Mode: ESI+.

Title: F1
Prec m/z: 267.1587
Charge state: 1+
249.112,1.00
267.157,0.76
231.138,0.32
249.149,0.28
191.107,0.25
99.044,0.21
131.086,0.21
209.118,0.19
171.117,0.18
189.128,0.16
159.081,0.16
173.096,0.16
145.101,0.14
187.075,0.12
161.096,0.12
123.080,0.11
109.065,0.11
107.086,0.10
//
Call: Losses from the precursor: H2O to 249.149, 2 H2O to 231.138. Small ions: 145.101 C11H13+, 131.086 C10H11+, 107.086 C8H11+. RT 2.9 min.

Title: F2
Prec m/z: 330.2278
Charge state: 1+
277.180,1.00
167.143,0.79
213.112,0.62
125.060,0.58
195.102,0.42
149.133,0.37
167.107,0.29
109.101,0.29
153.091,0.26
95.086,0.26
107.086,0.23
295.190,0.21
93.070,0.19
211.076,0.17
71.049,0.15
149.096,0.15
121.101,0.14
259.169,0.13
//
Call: Likely formula C17H28O5 ([M+NH4]+, ion C17H32NO5+). RT 3.0 min.
Assigned peaks: 295.190: C17H27O4+ (loss of H2O + NH3); 277.180: C17H25O3+ (loss of 2 H2O + NH3); 259.169: C17H23O2+ (loss of H9NO3); 213.112: C11H17O4+ (loss of C6H15NO); 167.143: C11H19O+ (loss of C6H13NO4); 167.107: C10H15O2+ (loss of C7H17NO3); 153.091: C9H13O2+ (loss of C8H19NO3); 149.133: C11H17+ (loss of C6H15NO5); 149.096: C10H13O+ (loss of C7H19NO4); 125.060: C7H9O2+; 121.101: C9H13+; 109.101: C8H13+; 107.086: C8H11+; 95.086: C7H11+; 93.070: C7H9+; 71.049: C4H7O+

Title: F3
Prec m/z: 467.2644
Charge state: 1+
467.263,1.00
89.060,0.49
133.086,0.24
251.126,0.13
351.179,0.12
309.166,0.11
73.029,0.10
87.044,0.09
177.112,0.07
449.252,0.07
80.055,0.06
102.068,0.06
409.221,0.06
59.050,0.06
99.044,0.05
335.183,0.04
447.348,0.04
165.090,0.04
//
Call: Small ions: 89.060 C4H9O2+, 87.044 C4H7O2+, 73.029 C3H5O2+, 59.050 C3H7O+. Possible markers: 89.060 (polyethylene glycol unit). RT 3.1 min.

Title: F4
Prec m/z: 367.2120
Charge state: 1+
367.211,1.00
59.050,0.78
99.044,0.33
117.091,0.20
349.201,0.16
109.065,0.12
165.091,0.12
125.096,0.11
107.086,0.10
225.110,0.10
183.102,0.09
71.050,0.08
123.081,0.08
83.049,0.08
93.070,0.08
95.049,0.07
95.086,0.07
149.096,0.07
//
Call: Best ion formula, uncertain: C20H31O6+. This scan alone may not settle the call. RT 3.2 min.
Assigned peaks: 367.211: precursor; 349.201: C20H29O5+ (loss of H2O); 183.102: C10H15O3+ (loss of C10H16O3); 165.091: C10H13O2+; 149.096: C10H13O+; 125.096: C8H13O+; 117.091: C6H13O2+; 109.065: C7H9O+; 107.086: C8H11+; 99.044: C5H7O2+; 95.086: C7H11+; 95.049: C6H7O+; 93.070: C7H9+; 83.049: C5H7O+; 71.050: C4H7O+; 59.050: C3H7O+

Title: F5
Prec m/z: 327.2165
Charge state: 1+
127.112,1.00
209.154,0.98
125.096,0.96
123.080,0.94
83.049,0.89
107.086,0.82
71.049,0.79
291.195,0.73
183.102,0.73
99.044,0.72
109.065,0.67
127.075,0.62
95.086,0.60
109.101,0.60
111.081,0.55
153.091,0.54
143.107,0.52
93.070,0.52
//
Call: Likely formula C18H30O5 ([M+H]+, ion C18H31O5+). RT 3.3 min.
Assigned peaks: 291.195: C18H27O3+ (loss of 2 H2O); 209.154: C13H21O2+ (loss of C5H10O3); 183.102: C10H15O3+ (loss of C8H16O2); 153.091: C9H13O2+ (loss of C9H18O3); 143.107: C8H15O2+ (loss of C10H16O3); 127.112: C8H15O+; 127.075: C7H11O2+; 125.096: C8H13O+; 111.081: C7H11O+; 109.101: C8H13+; 109.065: C7H9O+; 107.086: C8H11+; 99.044: C5H7O2+; 95.086: C7H11+; 93.070: C7H9+; 83.049: C5H7O+; 71.049: C4H7O+

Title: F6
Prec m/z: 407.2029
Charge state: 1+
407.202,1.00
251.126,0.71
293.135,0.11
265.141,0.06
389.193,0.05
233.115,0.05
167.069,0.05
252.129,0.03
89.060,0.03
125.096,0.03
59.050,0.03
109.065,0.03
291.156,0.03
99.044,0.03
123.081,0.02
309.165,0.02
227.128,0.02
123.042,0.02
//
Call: Formula candidates: C20H32NaO7+ (92% of fragment height). RT 3.3 min.

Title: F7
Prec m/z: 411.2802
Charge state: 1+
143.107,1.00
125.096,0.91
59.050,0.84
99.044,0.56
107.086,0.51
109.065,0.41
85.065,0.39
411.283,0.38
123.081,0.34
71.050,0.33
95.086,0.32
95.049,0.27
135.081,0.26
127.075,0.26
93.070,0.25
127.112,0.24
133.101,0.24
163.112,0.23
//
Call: Small ions: 133.101 C10H13+, 107.086 C8H11+, 95.086 C7H11+, 93.070 C7H9+, 85.065 C5H9O+, 71.050 C4H7O+, 59.050 C3H7O+. RT 3.3 min.

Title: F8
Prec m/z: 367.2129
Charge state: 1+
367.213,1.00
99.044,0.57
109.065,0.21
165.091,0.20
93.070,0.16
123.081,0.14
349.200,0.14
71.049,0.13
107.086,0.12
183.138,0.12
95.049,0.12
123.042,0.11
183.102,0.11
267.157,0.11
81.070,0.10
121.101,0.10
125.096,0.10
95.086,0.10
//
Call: Likely formula C20H30O6 ([M+H]+, ion C20H31O6+). RT 3.4 min.
Assigned peaks: 367.213: precursor; 349.200: C20H29O5+ (loss of H2O); 183.138: C11H19O2+ (loss of C9H12O4); 183.102: C10H15O3+ (loss of C10H16O3); 165.091: C10H13O2+; 125.096: C8H13O+; 121.101: C9H13+; 109.065: C7H9O+; 107.086: C8H11+; 99.044: C5H7O2+; 95.086: C7H11+; 95.049: C6H7O+; 93.070: C7H9+; 81.070: C6H9+; 71.049: C4H7O+

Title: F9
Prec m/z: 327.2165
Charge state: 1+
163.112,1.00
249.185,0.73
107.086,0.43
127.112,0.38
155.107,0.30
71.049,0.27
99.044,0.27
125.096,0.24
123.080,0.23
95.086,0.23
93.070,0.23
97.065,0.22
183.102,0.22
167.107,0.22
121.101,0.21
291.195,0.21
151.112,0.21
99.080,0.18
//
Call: Likely formula C18H30O5 ([M+H]+, ion C18H31O5+). RT 3.5 min.
Assigned peaks: 291.195: C18H27O3+ (loss of 2 H2O); 249.185: C16H25O2+ (loss of C2H6O3); 183.102: C10H15O3+ (loss of C8H16O2); 167.107: C10H15O2+ (loss of C8H16O3); 163.112: C11H15O+ (loss of C7H16O4); 155.107: C9H15O2+ (loss of C9H16O3); 151.112: C10H15O+ (loss of C8H16O4); 127.112: C8H15O+; 125.096: C8H13O+; 121.101: C9H13+; 107.086: C8H11+; 99.080: C6H11O+; 99.044: C5H7O2+; 97.065: C6H9O+; 95.086: C7H11+; 93.070: C7H9+; 71.049: C4H7O+

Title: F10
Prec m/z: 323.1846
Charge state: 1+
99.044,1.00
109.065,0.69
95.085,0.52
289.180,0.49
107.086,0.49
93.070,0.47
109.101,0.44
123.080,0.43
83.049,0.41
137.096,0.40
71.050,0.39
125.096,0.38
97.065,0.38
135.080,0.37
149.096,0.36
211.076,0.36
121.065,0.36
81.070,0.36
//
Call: Best ion formula, uncertain: C18H27O5+. This scan alone may not settle the call. RT 3.5 min.
Assigned peaks: 149.096: C10H13O+ (loss of C8H14O4); 137.096: C9H13O+ (loss of C9H14O4); 135.080: C9H11O+ (loss of C9H16O4); 125.096: C8H13O+ (loss of C10H14O4); 121.065: C8H9O+; 109.101: C8H13+; 109.065: C7H9O+; 107.086: C8H11+; 99.044: C5H7O2+; 97.065: C6H9O+; 95.085: C7H11+; 93.070: C7H9+; 83.049: C5H7O+; 81.070: C6H9+; 71.050: C4H7O+

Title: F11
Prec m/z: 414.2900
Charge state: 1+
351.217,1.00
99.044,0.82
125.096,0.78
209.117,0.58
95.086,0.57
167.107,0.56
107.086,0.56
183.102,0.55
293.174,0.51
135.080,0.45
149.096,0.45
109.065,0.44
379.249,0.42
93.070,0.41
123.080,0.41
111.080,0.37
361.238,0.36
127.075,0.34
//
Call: Small ions: 107.086 C8H11+, 95.086 C7H11+, 93.070 C7H9+. RT 3.5 min.

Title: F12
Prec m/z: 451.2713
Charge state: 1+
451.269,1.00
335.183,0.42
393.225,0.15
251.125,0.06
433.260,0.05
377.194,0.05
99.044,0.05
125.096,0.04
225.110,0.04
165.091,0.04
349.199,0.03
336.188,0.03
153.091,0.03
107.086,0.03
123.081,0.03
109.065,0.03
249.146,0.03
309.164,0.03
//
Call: Best ion formula, uncertain: C25H39O7+. This scan alone may not settle the call. RT 3.6 min.

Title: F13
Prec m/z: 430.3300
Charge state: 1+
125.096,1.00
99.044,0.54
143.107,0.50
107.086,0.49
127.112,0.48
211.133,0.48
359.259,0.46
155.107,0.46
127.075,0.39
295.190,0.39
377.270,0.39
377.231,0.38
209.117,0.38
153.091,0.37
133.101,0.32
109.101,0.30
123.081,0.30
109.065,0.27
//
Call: Small ions: 133.101 C10H13+, 109.101 C8H13+, 107.086 C8H11+. Formula candidates: C27H44NO3+ (90% of fragment height). RT 3.6 min.

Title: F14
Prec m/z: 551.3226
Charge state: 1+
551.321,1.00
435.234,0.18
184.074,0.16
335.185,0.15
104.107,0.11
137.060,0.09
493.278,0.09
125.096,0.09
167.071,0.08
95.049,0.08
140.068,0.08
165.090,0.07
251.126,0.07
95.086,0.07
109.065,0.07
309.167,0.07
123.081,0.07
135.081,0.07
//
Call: Small ions: 125.096 C8H13O+, 109.065 C7H9O+, 104.107 C5H14NO+, 95.086 C7H11+, 95.049 C6H7O+. Possible markers: 104.107 (choline). RT 3.7 min.

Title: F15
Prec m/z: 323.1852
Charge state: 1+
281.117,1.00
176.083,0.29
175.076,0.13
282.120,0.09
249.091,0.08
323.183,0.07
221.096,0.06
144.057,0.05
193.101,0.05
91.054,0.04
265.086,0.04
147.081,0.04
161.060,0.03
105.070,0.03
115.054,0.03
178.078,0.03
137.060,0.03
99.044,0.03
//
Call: Ion formula C18H27O5+; adduct and structure open. This scan alone may not settle the call. Some main peaks are unassigned, so the spectrum may be mixed. RT 3.7 min.

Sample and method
Species: Homo sapiens
Instrument: Q Exactive
Preparation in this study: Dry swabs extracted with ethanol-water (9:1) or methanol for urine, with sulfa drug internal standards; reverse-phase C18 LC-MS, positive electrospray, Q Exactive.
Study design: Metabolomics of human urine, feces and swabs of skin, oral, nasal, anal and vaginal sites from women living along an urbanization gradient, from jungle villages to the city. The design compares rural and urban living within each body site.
Run details: method: C18 positive ESI, Q Exactive; extract: ethanol-water (9:1); material: vagina; clinical group: healthy
Data set: Amerindians UrbanizationGradient
Tags: feces, urine, skin, urban
